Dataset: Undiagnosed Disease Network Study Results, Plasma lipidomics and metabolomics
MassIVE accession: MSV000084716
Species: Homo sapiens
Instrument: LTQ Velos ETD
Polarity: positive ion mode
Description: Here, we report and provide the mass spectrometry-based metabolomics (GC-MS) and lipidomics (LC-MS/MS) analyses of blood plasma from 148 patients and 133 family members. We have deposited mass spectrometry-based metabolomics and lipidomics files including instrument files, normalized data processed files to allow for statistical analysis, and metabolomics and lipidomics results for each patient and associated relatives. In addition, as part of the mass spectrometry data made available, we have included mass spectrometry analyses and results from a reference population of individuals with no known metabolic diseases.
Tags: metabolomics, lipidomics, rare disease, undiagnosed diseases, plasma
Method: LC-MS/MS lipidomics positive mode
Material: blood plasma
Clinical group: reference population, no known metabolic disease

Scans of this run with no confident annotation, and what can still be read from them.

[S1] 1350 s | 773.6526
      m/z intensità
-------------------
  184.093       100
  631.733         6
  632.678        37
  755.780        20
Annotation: Best ion formula, uncertain: C44H90N2O6P+.

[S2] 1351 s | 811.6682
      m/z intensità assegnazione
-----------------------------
  184.084       100 C8H12N2O3+•
  750.688         2
  751.722        28
  752.705        10
  793.801        21
Annotation: Likely the lipid SM 42:3;O2 (C47H91N2O6P, [M+H]+). This scan alone may not settle the call.

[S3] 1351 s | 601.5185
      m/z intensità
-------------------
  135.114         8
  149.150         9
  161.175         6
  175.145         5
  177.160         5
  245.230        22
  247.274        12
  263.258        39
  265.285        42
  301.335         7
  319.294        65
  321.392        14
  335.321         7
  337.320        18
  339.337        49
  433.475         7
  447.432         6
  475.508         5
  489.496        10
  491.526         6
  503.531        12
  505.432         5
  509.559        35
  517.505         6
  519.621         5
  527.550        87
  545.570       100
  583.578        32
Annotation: Best ion formula, uncertain: C39H69O4+.

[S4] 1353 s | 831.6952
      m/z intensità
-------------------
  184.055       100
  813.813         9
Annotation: Best ion formula, uncertain: C47H96N2O7P+. This scan alone may not settle the call.

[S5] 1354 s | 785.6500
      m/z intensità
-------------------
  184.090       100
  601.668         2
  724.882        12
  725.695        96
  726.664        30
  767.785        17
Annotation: Best ion formula, uncertain: C45H90N2O6P+. This scan alone may not settle the call.

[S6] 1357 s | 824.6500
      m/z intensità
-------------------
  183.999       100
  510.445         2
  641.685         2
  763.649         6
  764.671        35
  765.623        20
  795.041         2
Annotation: Best ion formula, uncertain: C48H91NO7P+. This scan alone may not settle the call.

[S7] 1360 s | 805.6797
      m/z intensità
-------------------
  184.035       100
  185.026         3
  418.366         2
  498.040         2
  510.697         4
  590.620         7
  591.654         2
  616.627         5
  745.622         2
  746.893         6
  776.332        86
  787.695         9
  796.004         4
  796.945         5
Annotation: Best ion formula, uncertain: C45H94N2O7P+. This scan alone may not settle the call.

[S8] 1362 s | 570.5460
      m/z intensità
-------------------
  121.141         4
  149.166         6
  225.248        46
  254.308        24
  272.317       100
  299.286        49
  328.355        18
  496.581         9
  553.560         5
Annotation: Best ion formula, uncertain: C35H72NO4+. This scan alone may not settle the call.

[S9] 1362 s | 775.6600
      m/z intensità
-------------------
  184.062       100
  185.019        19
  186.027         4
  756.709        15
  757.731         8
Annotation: Best ion formula, uncertain: C44H90N2O6P+. What was isolated is the M+2 isotope of that ion.

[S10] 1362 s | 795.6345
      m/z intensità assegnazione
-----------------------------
  146.982        18 C2H5NaO4P+
  184.074         3
  572.577         3
  590.589         2
  612.569       100
  613.574        28
  736.563        35 C41H80NNaO6P+ loss of C3H9N
  737.566        11
  795.637         2 C44H89N2NaO6P+ (precursor)
Annotation: C44H89N2NaO6P+; most likely C44H89N2O6P as [M+Na]+. No structure assigned. Likely class: Sphingolipids.

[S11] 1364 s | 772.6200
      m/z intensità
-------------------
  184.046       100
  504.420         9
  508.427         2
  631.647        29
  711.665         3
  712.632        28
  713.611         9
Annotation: Best ion formula, uncertain: C44H87NO7P+. This scan alone may not settle the call.

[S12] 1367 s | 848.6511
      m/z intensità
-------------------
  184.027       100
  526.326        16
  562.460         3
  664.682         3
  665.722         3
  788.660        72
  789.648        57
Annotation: Best ion formula, uncertain: C50H91NO7P+. This scan alone may not settle the call.

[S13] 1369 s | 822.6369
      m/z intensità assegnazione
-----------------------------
  125.000         4
  146.982         5
  184.073       100 C5H15NO4P+
  638.585         6
  639.588        38 C47H75+ loss of CH14NO7P
  763.581        12
Annotation: Tentatively the lipid PC O-40:5 (C48H88NO7P, [M+H]+).

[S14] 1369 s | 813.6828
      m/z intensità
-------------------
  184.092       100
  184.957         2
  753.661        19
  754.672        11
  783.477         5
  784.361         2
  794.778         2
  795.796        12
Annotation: Best ion formula, uncertain: C47H94N2O6P+. This scan alone may not settle the call. Much of the strong signal is not assigned to this ion.

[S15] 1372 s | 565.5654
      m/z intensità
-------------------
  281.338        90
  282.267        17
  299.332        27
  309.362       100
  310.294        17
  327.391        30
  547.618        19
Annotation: The ion is C36H73N2O2+. This scan alone may not settle the call. Much of the strong signal is not assigned to this ion.

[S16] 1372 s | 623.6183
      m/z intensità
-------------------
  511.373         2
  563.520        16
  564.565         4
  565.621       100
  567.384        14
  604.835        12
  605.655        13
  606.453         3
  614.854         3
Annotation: Reads as inorganic or metal-containing ion. This scan alone may not settle the call.

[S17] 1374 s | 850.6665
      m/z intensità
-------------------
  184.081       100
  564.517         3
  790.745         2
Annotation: Best ion formula, uncertain: C50H93NO7P+. This scan alone may not settle the call.

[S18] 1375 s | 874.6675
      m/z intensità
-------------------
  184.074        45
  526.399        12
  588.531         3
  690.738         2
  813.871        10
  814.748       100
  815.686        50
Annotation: Best ion formula, uncertain: C52H93NO7P+. Much of the strong signal is not assigned to this ion.

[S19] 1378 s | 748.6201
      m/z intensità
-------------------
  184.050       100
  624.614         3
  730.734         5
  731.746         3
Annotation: Best ion formula, uncertain: C42H87NO7P+. Likely class: Glycerophospholipids. This scan alone may not settle the call.
